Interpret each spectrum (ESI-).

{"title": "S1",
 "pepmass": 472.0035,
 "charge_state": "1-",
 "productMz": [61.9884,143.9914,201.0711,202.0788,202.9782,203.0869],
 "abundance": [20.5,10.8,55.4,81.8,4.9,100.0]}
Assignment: Probably not a sample metabolite as such: copper adduct ion, CuC14H16N3O10Na-. RT = 411 s Energy setting: 40.

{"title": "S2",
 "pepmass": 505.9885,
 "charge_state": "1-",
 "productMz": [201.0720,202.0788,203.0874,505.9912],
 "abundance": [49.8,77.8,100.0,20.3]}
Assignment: Probably not a sample metabolite as such: copper adduct ion, CuC13H18N3O12Cl-. RT = 412 s Energy setting: 10.

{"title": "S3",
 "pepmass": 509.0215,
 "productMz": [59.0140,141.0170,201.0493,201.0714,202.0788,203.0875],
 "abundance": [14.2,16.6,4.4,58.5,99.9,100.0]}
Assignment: Probably not a sample metabolite as such: copper adduct ion, CuC15H18N4O12-. RT = 414 s Energy setting: 40.

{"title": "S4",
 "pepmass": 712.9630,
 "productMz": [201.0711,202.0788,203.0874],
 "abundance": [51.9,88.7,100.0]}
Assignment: Tentative formulas, best first: C26H18BrO19- 0.19. RT = 416 s Energy setting: 40.

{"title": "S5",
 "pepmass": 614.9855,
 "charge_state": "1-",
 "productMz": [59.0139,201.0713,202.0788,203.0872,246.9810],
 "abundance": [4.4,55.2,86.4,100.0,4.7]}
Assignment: Tentative formulas, best first: C20H11N2O21- 0.44. RT = 417 s Energy setting: 40.

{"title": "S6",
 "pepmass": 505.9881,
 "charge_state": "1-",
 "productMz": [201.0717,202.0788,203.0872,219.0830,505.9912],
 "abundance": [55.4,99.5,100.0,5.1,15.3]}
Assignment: Probably not a sample metabolite as such: copper adduct ion, CuC13H18N3O12Cl-. RT = 418 s Energy setting: 10.

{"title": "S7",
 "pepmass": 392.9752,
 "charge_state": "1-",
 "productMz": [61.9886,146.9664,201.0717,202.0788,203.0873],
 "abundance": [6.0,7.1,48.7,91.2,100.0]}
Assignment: Tentative formulas, best first: C18H11Cl2O4S- 0.08. RT = 419 s Energy setting: 40.

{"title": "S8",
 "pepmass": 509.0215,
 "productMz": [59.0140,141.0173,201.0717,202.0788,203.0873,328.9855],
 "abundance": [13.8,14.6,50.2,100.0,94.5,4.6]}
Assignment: Probably not a sample metabolite as such: copper adduct ion, CuC15H18N4O12-. RT = 419 s Energy setting: 40.

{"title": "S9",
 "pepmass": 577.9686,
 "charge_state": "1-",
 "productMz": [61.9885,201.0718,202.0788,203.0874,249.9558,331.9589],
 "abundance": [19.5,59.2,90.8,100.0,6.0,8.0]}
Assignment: Tentative formulas, best first: C13H14N3O19P2- 0.23. RT = 422 s Energy setting: 40.

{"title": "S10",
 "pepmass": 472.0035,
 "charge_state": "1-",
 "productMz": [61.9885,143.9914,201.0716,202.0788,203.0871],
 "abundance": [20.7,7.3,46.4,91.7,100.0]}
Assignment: Probably not a sample metabolite as such: copper adduct ion, CuC14H16N3O10Na-. RT = 422 s Energy setting: 40.

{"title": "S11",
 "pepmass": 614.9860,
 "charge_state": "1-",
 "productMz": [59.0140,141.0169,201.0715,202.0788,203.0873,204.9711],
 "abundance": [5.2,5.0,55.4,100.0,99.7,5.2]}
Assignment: Tentative formulas, best first: C20H11N2O21- 0.36. Small ions: 59.0140 C2H3O2-. RT = 423 s Energy setting: 40.

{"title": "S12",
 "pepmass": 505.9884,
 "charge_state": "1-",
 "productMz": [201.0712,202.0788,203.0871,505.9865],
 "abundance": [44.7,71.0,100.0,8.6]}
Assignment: Probably not a sample metabolite as such: copper adduct ion, CuC13H18N3O12Cl-. RT = 424 s Energy setting: 10.

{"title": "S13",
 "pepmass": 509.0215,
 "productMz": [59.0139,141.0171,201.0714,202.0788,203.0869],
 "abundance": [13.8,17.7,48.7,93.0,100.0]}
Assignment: Probably not a sample metabolite as such: copper adduct ion, CuC15H18N4O12-. RT = 425 s Energy setting: 40.

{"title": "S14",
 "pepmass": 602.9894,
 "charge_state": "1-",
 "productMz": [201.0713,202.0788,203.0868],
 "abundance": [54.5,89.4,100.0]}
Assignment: Tentative formulas, best first: C16H15N2O21S- 0.18. RT = 427 s Energy setting: 40.

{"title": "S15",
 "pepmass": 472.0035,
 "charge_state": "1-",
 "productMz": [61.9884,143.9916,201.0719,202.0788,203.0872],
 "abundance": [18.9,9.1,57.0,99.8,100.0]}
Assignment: Probably not a sample metabolite as such: copper adduct ion, CuC14H16N3O10Na-. RT = 428 s Energy setting: 40.

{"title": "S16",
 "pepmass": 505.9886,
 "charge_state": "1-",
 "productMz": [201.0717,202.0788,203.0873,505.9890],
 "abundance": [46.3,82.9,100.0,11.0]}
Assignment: Probably not a sample metabolite as such: copper adduct ion, CuC13H18N3O12Cl-. RT = 430 s Energy setting: 10.

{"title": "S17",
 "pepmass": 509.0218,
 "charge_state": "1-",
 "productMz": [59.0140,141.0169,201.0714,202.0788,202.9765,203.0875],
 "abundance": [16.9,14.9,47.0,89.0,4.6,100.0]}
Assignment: Probably not a sample metabolite as such: copper adduct ion, CuC15H18N4O12-. RT = 431 s Energy setting: 40.

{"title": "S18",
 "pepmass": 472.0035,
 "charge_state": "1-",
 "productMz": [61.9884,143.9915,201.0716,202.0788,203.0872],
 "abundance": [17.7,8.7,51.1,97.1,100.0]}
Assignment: Probably not a sample metabolite as such: copper adduct ion, CuC14H16N3O10Na-. RT = 434 s Energy setting: 40.

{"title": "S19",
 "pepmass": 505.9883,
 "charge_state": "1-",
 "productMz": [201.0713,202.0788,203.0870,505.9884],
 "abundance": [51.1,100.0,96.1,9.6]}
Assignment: Probably not a sample metabolite as such: copper adduct ion, CuC13H18N3O12Cl-. RT = 435 s Energy setting: 10.

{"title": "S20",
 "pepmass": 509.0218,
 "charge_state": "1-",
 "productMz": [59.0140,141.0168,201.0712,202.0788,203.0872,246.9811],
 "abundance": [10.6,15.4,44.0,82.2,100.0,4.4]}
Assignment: Probably not a sample metabolite as such: copper adduct ion, CuC15H18N4O12-. RT = 437 s Energy setting: 40.

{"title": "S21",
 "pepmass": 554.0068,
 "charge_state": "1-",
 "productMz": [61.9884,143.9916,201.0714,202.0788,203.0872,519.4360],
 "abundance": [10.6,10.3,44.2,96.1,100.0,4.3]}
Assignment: Tentative formulas, best first: C20H12NO18- 0.09. RT = 437 s Energy setting: 40.

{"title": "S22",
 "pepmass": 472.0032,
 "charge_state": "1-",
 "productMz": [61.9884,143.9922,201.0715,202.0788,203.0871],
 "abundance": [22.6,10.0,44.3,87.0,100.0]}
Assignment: Probably not a sample metabolite as such: copper adduct ion, CuC14H16N3O10Na-. RT = 439 s Energy setting: 40.

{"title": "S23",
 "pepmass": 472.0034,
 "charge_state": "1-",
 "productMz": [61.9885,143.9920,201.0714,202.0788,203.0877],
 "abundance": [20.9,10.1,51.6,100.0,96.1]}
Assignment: Probably not a sample metabolite as such: copper adduct ion, CuC14H16N3O10Na-. RT = 445 s Energy setting: 40.

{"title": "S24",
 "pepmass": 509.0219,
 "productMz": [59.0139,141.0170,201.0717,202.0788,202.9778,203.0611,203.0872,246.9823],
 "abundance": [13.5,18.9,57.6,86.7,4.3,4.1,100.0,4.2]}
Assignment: Probably not a sample metabolite as such: copper adduct ion, CuC15H18N4O12-. RT = 448 s Energy setting: 40.

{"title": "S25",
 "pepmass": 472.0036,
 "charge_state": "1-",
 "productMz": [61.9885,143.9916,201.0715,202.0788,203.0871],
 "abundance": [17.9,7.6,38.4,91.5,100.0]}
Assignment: Probably not a sample metabolite as such: copper adduct ion, CuC14H16N3O10Na-. RT = 451 s Energy setting: 40.

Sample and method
Instrument: Thermo Orbitrap Exploris 120
Run type: pooled QC
Method: QC scan range m/z 390-1050
Run details: chromatography: HILIC; Atlantis Premier BEH Z-HILIC Column (2.1 × 100 mm, 1.7 μm); material: Colon
Title: Untargeted metabolomics of the colon tissues from TIGARf/f mice and TIGARf/fVil1-Cre mice
